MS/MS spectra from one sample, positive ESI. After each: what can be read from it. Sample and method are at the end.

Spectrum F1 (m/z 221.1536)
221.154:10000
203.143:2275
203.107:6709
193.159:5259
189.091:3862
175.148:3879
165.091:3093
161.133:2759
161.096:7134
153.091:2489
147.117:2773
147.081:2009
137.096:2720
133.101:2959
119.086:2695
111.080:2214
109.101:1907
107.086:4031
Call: Likely formula C14H20O2 ([M+H]+, ion C14H21O2+). It comes off at 17.7 min.
Ranked candidates for C14H20O2 [M+H]+: 2,6-Di-tert-butyl-1,4-benzoquinone, CC(C)(C)C1=CC(=O)C=C(C(C)(C)C)C1=O, p=8%; 3,5-Di-tert-butyl-o-benzoquinone, CC(C)(C)C1=CC(=O)C(=O)C(C(C)(C)C)=C1, p=7%; CC(C)(C)C1=CC(=O)C(C(C)(C)C)=CC1=O, p=5%; none of these, p=80%
Peak formulas, by exact mass: 221.154 C14H21O2+ (precursor); 203.143 C14H19O+ (H2O lost); 193.159 C13H21O+ (CO lost); 175.148 C13H19+ (CH2O2 lost); 165.091 C10H13O2+ (C4H8 lost); 161.133 C12H17+ (C2H4O2 lost); 161.096 C11H13O+ (C3H8O lost); 153.091 C9H13O2+ (C5H8 lost); 147.117 C11H15+ (C3H6O2 lost); 147.081 C10H11O+ (C4H10O lost); 137.096 C9H13O+ (C5H8O lost); 133.101 C10H13+ (C4H8O2 lost); 119.086 C9H11+; 111.080 C7H11O+; 109.101 C8H13+; 107.086 C8H11+

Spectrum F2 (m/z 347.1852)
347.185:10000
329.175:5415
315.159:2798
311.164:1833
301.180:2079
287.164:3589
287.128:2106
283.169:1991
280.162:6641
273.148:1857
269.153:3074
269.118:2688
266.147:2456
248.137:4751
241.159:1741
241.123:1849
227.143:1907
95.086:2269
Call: Ion formula C20H27O5+; adduct and structure open. It comes off at 17.7 min.
Ranked candidates for C20H26O5 [M+H]+: gibberellin A4 methyl ester, C=C1CC23CC1CCC2C12CCC(O)C(C)(C(=O)O1)C2C3C(=O)OC, p=19%; none of these, p=81%
Peak formulas, by exact mass: 347.185 C20H27O5+ (precursor); 329.175 C20H25O4+ (H2O lost); 315.159 C19H23O4+ (CH4O lost); 311.164 C20H23O3+ (2 H2O lost); 301.180 C19H25O3+ (CH2O2 lost); 287.164 C18H23O3+ (C2H4O2 lost); 287.128 C17H19O4+ (C3H8O lost); 283.169 C19H23O2+ (CH2O2 + H2O lost); 273.148 C17H21O3+ (C3H6O2 lost); 269.153 C18H21O2+ (C2H6O3 lost); 269.118 C17H17O3+ (C3H10O2 lost); 241.159 C17H21O+; 241.123 C16H17O2+; 227.143 C16H19O+; 95.086 C7H11+

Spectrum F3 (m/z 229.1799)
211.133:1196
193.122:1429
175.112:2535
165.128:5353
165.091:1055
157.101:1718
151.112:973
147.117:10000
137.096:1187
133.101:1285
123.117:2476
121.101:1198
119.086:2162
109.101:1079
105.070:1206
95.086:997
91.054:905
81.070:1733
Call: Likely formula C13H24O3 ([M+H]+, ion C13H25O3+). It comes off at 17.7 min.
Peak formulas, by exact mass: 165.128 C11H17O+ (C2H8O2 lost); 151.112 C10H15O+ (C3H10O2 lost); 147.117 C11H15+ (C2H10O3 lost); 133.101 C10H13+ (C3H12O3 lost); 123.117 C9H15+; 121.101 C9H13+; 119.086 C9H11+; 109.101 C8H13+; 105.070 C8H9+; 95.086 C7H11+; 91.054 C7H7+; 81.070 C6H9+

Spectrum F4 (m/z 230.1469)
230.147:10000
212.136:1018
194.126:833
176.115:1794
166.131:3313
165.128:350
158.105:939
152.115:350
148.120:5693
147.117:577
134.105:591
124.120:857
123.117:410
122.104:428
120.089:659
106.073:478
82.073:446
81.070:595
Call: Ion formula C12H21O4+; adduct and structure open. The selected precursor is its M+1 isotope peak. It comes off at 17.7 min.

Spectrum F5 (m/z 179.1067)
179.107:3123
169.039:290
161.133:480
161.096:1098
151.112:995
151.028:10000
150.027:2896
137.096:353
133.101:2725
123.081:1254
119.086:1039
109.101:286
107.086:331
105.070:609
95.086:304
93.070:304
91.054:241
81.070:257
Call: Likely formula C11H14O2 ([M+H]+, ion C11H15O2+). Some main peaks are unassigned, so the spectrum may be mixed. It comes off at 17.9 min.

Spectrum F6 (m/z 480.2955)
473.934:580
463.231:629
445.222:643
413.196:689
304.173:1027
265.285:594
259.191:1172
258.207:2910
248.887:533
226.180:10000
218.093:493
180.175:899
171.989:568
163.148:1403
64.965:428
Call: Tentative composition C26H42NO7+. It comes off at 17.9 min.
Peak formulas, by exact mass: 259.191 C14H27O4+; 258.207 C14H28NO3+; 226.180 C13H24NO2+; 180.175 C12H22N+; 163.148 C12H19+

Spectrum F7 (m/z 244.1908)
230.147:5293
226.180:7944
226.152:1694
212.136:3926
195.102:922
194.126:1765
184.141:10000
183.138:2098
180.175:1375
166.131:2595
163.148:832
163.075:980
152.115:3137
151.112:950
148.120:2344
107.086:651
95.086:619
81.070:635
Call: Tentative composition C13H26NO3+. Some main peaks are unassigned, so the spectrum may be mixed. It comes off at 17.9 min.

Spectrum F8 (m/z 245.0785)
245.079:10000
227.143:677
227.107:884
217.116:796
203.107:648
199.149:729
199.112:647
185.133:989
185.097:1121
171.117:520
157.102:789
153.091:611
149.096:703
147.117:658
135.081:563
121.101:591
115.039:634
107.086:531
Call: Tentative composition C12H14NaO4+. It comes off at 17.9 min.

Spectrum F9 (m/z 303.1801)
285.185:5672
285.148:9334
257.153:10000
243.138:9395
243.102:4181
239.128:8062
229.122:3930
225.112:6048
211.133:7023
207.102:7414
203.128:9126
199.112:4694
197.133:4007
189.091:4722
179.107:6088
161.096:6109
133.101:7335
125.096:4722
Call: Tentative composition C15H27O6+. It comes off at 17.9 min.
Peak formulas, by exact mass: 239.128 C13H19O4+ (C2H8O2 lost); 225.112 C12H17O4+ (C3H10O2 lost); 211.133 C12H19O3+ (C3H8O3 lost); 207.102 C12H15O3+ (C3H12O3 lost); 203.128 C10H19O4+; 199.112 C14H15O+; 189.091 C12H13O2+; 161.096 C11H13O+; 133.101 C10H13+; 125.096 C8H13O+

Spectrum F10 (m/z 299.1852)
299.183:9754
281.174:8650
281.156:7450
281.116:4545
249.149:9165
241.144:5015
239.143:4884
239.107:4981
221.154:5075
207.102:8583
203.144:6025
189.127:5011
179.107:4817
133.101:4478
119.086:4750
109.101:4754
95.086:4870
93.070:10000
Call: Likely formula C16H26O5 ([M+H]+, ion C16H27O5+). It comes off at 17.9 min.
Peak formulas, by exact mass: 299.183 C16H27O5+ (precursor); 249.149 C15H21O3+ (CH6O2 lost); 241.144 C13H21O4+ (C3H6O lost); 221.154 C14H21O2+ (C2H6O3 lost); 203.144 C14H19O+ (C2H8O4 lost); 189.127 C13H17O+; 179.107 C11H15O2+; 133.101 C10H13+; 119.086 C9H11+; 109.101 C8H13+; 95.086 C7H11+; 93.070 C7H9+

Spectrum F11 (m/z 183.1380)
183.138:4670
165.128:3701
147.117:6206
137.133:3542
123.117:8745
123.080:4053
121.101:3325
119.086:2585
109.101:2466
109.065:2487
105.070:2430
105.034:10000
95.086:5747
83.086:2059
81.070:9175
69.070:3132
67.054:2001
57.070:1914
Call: Likely formula C11H18O2 ([M+H]+, ion C11H19O2+). It comes off at 18.0 min.
Peak formulas, by exact mass: 183.138 C11H19O2+ (precursor); 165.128 C11H17O+ (H2O lost); 147.117 C11H15+ (2 H2O lost); 137.133 C10H17+ (CH2O2 lost); 123.117 C9H15+ (C2H4O2 lost); 123.080 C8H11O+ (C3H8O lost); 121.101 C9H13+ (C2H6O2 lost); 119.086 C9H11+ (C2H8O2 lost); 109.101 C8H13+ (C3H6O2 lost); 109.065 C7H9O+ (C4H10O lost); 105.070 C8H9+ (C3H10O2 lost); 95.086 C7H11+ (C4H8O2 lost); 83.086 C6H11+; 81.070 C6H9+; 69.070 C5H9+; 67.054 C5H7+; 57.070 C4H9+

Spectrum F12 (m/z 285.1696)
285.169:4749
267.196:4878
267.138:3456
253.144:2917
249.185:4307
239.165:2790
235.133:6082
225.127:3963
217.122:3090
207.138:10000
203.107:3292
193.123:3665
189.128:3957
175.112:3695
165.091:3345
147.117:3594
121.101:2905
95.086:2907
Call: Likely formula C15H24O5 ([M+H]+, ion C15H25O5+). It comes off at 18.0 min.
Peak formulas, by exact mass: 285.169 C15H25O5+ (precursor); 253.144 C14H21O4+ (CH4O lost); 239.165 C14H23O3+ (CH2O2 lost); 235.133 C14H19O3+ (CH6O2 lost); 217.122 C14H17O2+ (CH8O3 lost); 207.138 C13H19O2+ (C2H6O3 lost); 203.107 C13H15O2+ (C2H10O3 lost); 193.123 C12H17O2+ (C3H8O3 lost); 189.128 C13H17O+ (C2H8O4 lost); 175.112 C12H15O+; 165.091 C10H13O2+; 147.117 C11H15+; 121.101 C9H13+; 95.086 C7H11+

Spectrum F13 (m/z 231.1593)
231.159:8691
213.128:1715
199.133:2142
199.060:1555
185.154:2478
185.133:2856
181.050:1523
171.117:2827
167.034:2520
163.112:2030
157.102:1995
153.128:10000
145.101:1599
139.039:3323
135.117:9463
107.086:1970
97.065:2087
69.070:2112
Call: [M+H]+ of C12H22O4; a weak lead is 11-methoxy-11-oxoundecanoic acid, COC(=O)CCCCCCCCCC(=O)O or something close to it. It comes off at 18.0 min.
Ranked candidates for C12H22O4 [M+H]+: 11-methoxy-11-oxoundecanoic acid, COC(=O)CCCCCCCCCC(=O)O, p=10%; Dodecanedioic acid, O=C(O)CCCCCCCCCCC(=O)O, p=10%; none of these, p=80%
Peak formulas, by exact mass: 231.159 C12H23O4+ (precursor); 199.133 C11H19O3+ (CH4O lost); 185.154 C11H21O2+ (CH2O2 lost); 163.112 C11H15O+ (CH8O3 lost); 153.128 C10H17O+ (C2H6O3 lost); 145.101 C11H13+ (CH10O4 lost); 135.117 C10H15+ (C2H8O4 lost); 107.086 C8H11+; 97.065 C6H9O+; 69.070 C5H9+

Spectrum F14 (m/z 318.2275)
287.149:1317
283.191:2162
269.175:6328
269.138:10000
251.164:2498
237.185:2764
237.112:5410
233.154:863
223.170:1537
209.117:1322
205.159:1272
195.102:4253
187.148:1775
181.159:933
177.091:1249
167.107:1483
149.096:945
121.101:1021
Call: Likely formula C16H28O5 ([M+NH4]+, ion C16H32NO5+). Some main peaks are unassigned, so the spectrum may be mixed. It comes off at 18.0 min.

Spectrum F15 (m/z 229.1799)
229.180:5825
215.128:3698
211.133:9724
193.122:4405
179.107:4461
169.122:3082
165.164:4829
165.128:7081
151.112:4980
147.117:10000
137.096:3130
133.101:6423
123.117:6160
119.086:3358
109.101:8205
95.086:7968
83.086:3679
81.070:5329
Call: Likely formula C13H24O3 ([M+H]+, ion C13H25O3+). It comes off at 18.1 min.
Peak formulas, by exact mass: 229.180 C13H25O3+ (precursor); 169.122 C10H17O2+ (C3H8O lost); 165.164 C12H21+ (CH2O2 + H2O lost); 165.128 C11H17O+ (C2H8O2 lost); 151.112 C10H15O+ (C3H10O2 lost); 147.117 C11H15+ (C2H10O3 lost); 133.101 C10H13+ (C3H12O3 lost); 123.117 C9H15+; 119.086 C9H11+; 109.101 C8H13+; 95.086 C7H11+; 83.086 C6H11+; 81.070 C6H9+

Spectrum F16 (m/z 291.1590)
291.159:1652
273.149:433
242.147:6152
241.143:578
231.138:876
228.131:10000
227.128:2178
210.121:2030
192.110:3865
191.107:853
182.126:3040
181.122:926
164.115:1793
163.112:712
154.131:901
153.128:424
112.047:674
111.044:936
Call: Tentative composition C17H23O4+. This ion alone may not settle the call. Some main peaks are unassigned, so the spectrum may be mixed. It comes off at 18.1 min.

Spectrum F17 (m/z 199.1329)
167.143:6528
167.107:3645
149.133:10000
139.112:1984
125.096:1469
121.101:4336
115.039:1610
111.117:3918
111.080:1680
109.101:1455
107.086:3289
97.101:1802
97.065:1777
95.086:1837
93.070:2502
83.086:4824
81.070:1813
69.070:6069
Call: Ion formula C11H19O3+; adduct and structure open. It comes off at 18.1 min.
Peak formulas, by exact mass: 167.107 C10H15O2+ (CH4O lost); 139.112 C9H15O+ (C2H4O2 lost); 125.096 C8H13O+ (C3H6O2 lost); 121.101 C9H13+ (C2H6O3 lost); 115.039 C5H7O3+ (C6H12 lost); 111.117 C8H15+ (C3H4O3 lost); 111.080 C7H11O+ (C4H8O2 lost); 109.101 C8H13+ (C3H6O3 lost); 107.086 C8H11+ (C3H8O3 lost); 97.101 C7H13+; 97.065 C6H9O+; 95.086 C7H11+; 93.070 C7H9+; 83.086 C6H11+; 81.070 C6H9+; 69.070 C5H9+

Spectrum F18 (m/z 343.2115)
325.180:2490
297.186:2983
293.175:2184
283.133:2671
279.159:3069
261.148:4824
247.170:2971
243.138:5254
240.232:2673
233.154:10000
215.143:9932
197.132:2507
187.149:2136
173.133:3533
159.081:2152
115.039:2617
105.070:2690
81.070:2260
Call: Likely formula C18H30O6 ([M+H]+, ion C18H31O6+). It comes off at 18.1 min.
Peak formulas, by exact mass: 293.175 C17H25O4+ (CH6O2 lost); 279.159 C16H23O4+ (C2H8O2 lost); 261.148 C16H21O3+ (C2H10O3 lost); 247.170 C16H23O2+ (C2H8O4 lost); 243.138 C16H19O2+; 233.154 C15H21O2+; 215.143 C15H19O+; 197.132 C15H17+; 187.149 C14H19+; 173.133 C13H17+; 159.081 C11H11O+; 115.039 C5H7O3+; 105.070 C8H9+; 81.070 C6H9+

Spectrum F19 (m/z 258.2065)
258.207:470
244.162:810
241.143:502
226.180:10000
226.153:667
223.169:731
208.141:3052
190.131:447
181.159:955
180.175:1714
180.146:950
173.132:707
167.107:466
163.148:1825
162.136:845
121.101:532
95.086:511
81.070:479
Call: Likely formula C14H27NO3 ([M+H]+, ion C14H28NO3+). It comes off at 18.2 min.
Peak formulas, by exact mass: 258.207 C14H28NO3+ (precursor); 226.180 C13H24NO2+ (CH4O lost); 223.169 C14H23O2+ (H2O + NH3 lost); 181.159 C12H21O+ (C2H7NO2 lost); 180.175 C12H22N+ (C2H6O3 lost); 173.132 C13H17+ (CH11NO3 lost); 163.148 C12H19+ (C2H9NO3 lost); 121.101 C9H13+; 95.086 C7H11+; 81.070 C6H9+

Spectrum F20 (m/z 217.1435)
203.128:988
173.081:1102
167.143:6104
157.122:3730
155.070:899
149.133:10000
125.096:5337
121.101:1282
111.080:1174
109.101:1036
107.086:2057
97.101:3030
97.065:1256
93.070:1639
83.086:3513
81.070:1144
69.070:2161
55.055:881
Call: Likely formula C11H20O4 ([M+H]+, ion C11H21O4+). It comes off at 18.2 min.
Peak formulas, by exact mass: 203.128 C10H19O4+ (CH2 lost); 173.081 C8H13O4+ (C3H8 lost); 157.122 C9H17O2+ (C2H4O2 lost); 155.070 C8H11O3+ (C3H10O lost); 125.096 C8H13O+ (C3H8O3 lost); 121.101 C9H13+ (C2H8O4 lost); 111.080 C7H11O+; 109.101 C8H13+; 107.086 C8H11+; 97.101 C7H13+; 97.065 C6H9O+; 93.070 C7H9+; 83.086 C6H11+; 81.070 C6H9+; 69.070 C5H9+; 55.055 C4H7+

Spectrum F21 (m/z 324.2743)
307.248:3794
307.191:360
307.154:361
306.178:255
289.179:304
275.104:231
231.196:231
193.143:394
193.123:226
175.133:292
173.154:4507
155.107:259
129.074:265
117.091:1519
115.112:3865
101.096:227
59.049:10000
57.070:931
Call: Likely formula C16H34O5 ([M+NH4]+, ion C16H38NO5+). Likely class: Organooxygen compounds. It comes off at 18.2 min.
Ranked candidates for C16H34O5 [M+NH4]+: CCCCOCC(C)OCC(C)OCC(C)OCC(C)O, p=30%; 3-[3-[3-(3-butoxypropoxy)propoxy]propoxy]propan-1-ol, CCCCOCCCOCCCOCCCOCCCO, p=21%; 2-[2-[2-(2-butoxypropoxy)propoxy]propoxy]propan-1-ol, CCCCOC(C)COC(C)COC(C)COC(C)CO, p=7%; none of these, p=42%
Peak formulas, by exact mass: 307.248 C16H35O5+ (NH3 lost); 173.154 C10H21O2+; 117.091 C6H13O2+; 115.112 C7H15O+; 59.049 C3H7O+; 57.070 C4H9+

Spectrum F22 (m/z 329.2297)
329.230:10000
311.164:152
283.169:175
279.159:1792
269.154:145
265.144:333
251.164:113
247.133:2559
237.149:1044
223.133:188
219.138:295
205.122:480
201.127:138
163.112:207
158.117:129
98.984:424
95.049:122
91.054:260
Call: Ion formula C16H34NaO5+; adduct and structure open. This ion alone may not settle the call. It comes off at 18.2 min.

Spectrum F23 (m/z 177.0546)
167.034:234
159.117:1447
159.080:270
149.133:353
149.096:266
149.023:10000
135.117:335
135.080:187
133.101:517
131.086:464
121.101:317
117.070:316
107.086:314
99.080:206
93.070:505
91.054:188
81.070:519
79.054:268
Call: Likely Monoethyl phthalate, CCOC(=O)c1ccccc1C(=O)O or a close isomer (C10H10O4, [M+H-H2O]+). It comes off at 18.2 min.
Ranked candidates for C10H10O4 [M+H-H2O]+: Monoethyl phthalate, CCOC(=O)c1ccccc1C(=O)O, p=38%; none of these, p=62%
Peak formulas, by exact mass: 149.023 C8H5O3+ (C2H4 lost); 93.070 C7H9+ (C3O3 lost)

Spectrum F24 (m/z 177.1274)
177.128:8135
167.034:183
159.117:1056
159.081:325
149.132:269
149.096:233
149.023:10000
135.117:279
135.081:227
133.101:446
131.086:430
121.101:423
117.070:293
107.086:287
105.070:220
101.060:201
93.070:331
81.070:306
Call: Ion formula C12H17O+; adduct and structure open. Some main peaks are unassigned, so the spectrum may be mixed. It comes off at 18.3 min.

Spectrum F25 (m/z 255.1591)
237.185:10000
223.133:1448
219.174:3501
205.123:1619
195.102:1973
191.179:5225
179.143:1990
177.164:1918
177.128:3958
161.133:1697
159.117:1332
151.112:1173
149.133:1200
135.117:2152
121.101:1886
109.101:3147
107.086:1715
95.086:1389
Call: Likely formula C14H22O4 ([M+H]+, ion C14H23O4+). It comes off at 18.3 min.
Peak formulas, by exact mass: 223.133 C13H19O3+ (CH4O lost); 205.123 C13H17O2+ (CH6O2 lost); 195.102 C11H15O3+ (C3H8O lost); 179.143 C12H19O+ (C2H4O3 lost); 177.164 C13H21+ (CH2O4 lost); 177.128 C12H17O+ (C2H6O3 lost); 161.133 C12H17+ (C2H6O4 lost); 159.117 C12H15+ (C2H8O4 lost); 151.112 C10H15O+; 149.133 C11H17+; 135.117 C10H15+; 121.101 C9H13+; 109.101 C8H13+; 107.086 C8H11+; 95.086 C7H11+

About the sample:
Listed for the study as a whole: Synechococcus, environmental samples
Instrument: Q Exactive HF
Study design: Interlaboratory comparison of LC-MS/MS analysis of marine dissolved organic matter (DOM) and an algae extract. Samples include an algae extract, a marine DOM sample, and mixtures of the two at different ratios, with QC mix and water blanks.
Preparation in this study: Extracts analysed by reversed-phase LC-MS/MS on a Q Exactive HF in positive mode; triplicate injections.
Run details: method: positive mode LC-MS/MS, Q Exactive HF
Study: DOM Interlab-LCMS 2021 - Lab24
Keywords: InterLab Study, DOM
